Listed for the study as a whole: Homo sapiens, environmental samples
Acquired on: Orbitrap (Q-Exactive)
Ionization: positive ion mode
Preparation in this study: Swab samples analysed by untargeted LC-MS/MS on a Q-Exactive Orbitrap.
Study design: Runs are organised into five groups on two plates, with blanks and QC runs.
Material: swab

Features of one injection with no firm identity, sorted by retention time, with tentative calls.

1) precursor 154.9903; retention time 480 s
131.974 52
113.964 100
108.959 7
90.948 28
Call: Likely inorganic or metal-containing ion. Estimated probability 0.80.

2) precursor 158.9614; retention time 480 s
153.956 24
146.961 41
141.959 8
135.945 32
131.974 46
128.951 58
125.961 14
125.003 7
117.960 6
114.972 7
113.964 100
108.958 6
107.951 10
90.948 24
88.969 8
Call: Likely inorganic or metal-containing ion. Estimated probability 0.80.

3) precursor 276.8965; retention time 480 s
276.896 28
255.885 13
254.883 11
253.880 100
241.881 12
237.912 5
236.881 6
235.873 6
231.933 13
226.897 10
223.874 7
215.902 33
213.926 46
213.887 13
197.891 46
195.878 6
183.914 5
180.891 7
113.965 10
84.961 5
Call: Likely inorganic or metal-containing ion. Estimated probability 0.80.

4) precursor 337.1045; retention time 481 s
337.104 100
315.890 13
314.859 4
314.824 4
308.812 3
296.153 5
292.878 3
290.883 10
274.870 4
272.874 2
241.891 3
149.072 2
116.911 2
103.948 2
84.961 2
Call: Ion formula probably C18H18NaO5+. This ion alone may not settle the call.

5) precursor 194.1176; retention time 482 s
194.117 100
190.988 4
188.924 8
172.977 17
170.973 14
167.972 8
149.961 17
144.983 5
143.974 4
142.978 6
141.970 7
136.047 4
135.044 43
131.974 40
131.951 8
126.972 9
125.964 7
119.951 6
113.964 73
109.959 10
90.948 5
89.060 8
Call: Ion formula probably C11H16NO2+. Much of the strong signal is not assigned to this ion.

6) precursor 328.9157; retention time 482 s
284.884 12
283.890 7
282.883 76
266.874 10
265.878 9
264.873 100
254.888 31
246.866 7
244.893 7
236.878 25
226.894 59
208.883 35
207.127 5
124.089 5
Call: Likely inorganic or metal-containing ion. Estimated probability 0.80.

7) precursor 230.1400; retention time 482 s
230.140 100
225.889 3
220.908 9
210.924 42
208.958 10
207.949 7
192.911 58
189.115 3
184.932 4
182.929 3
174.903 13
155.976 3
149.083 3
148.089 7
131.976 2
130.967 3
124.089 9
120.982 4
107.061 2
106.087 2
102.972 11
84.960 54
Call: Likely inorganic or metal-containing ion. A better scan would help confirm this. Estimated probability 0.78.

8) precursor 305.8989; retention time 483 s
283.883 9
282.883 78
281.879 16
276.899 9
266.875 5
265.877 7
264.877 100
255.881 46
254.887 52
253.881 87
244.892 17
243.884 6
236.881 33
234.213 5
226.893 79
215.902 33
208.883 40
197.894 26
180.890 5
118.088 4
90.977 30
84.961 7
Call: Likely inorganic or metal-containing ion. Estimated probability 0.80.

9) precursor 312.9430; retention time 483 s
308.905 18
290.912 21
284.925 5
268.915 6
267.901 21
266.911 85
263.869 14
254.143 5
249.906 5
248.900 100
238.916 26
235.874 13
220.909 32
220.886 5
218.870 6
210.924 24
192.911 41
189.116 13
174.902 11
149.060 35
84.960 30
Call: Likely inorganic or metal-containing ion. Estimated probability 0.80.

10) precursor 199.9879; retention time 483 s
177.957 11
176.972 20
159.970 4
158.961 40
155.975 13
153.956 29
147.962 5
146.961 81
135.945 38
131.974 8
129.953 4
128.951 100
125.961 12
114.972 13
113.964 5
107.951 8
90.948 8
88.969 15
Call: Likely inorganic or metal-containing ion. Estimated probability 0.80.

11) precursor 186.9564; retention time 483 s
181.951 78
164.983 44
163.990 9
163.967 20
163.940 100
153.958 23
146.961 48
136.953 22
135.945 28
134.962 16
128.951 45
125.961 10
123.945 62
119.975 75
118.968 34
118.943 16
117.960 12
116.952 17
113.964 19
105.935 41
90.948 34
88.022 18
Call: Likely inorganic or metal-containing ion. Estimated probability 0.80.

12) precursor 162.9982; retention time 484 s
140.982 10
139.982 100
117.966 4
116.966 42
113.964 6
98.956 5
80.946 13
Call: Likely inorganic or metal-containing ion. Estimated probability 0.80.

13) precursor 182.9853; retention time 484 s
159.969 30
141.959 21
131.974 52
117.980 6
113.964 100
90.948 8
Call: Likely inorganic or metal-containing ion. Estimated probability 0.80.

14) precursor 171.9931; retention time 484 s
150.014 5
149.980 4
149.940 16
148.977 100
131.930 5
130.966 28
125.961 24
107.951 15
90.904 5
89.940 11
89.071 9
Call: Likely inorganic or metal-containing ion. Estimated probability 0.80.

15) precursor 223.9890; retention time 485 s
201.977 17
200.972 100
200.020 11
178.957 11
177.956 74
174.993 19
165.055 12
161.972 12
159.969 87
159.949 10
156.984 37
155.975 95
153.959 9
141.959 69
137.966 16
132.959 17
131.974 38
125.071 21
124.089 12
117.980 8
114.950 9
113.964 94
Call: Likely inorganic or metal-containing ion. Estimated probability 0.80.
